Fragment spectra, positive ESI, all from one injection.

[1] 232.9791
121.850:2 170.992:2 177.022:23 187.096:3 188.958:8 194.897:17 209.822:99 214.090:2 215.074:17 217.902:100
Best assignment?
Reads as inorganic or metal-containing ion. Estimated probability 0.65. It comes off at 1233 s. CE 35.

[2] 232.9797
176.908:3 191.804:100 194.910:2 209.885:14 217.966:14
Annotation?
Reads as inorganic or metal-containing ion. This scan alone may not settle the call. Estimated probability 0.78. It comes off at 1235 s. CE 35.

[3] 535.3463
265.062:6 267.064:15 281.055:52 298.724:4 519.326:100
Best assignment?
Candidate ion formulas, none certain: C26H48N4NaO6+ (score 0.11, explains 84%). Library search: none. It comes off at 1231 s. CE 35.

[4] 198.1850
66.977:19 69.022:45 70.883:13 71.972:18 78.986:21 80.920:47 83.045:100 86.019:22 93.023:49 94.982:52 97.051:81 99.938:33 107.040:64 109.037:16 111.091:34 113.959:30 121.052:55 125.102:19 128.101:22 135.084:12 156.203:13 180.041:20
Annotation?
Ion formula probably C12H24NO+. Much of the strong signal is not assigned to this ion. It comes off at 1224 s. CE 35.

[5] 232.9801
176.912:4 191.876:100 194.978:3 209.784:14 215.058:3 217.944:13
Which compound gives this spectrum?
Reads as inorganic or metal-containing ion. Estimated probability 0.80. It comes off at 1209 s. CE 35.

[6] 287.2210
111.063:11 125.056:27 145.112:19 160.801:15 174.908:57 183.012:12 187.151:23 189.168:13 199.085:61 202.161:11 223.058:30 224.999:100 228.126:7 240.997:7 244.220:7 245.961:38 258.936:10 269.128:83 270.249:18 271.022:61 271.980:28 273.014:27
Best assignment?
Ion formula probably C16H31O4+. This scan alone may not settle the call. Much of the strong signal is not assigned to this ion. It comes off at 1253 s. CE 35.

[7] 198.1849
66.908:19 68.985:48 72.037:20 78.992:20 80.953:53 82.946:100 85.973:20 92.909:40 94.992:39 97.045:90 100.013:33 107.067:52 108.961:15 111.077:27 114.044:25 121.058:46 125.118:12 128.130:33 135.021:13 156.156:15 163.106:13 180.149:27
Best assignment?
Ion formula probably C12H24NO+. Much of the strong signal is not assigned to this ion. It comes off at 1249 s. CE 35.

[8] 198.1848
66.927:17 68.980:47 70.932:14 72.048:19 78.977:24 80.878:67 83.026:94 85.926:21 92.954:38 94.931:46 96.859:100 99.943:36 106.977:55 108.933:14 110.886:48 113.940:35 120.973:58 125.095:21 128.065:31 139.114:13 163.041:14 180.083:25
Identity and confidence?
Ion formula probably C12H24NO+. This scan alone may not settle the call. Much of the strong signal is not assigned to this ion. The spectrum may be mixed. It comes off at 1227 s. CE 35.

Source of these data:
Mass spectrometer: LTQ-FT (Thermo Fisher Scientific)
Sample: blank or medium control
Title: LC-MS analysis of parsley
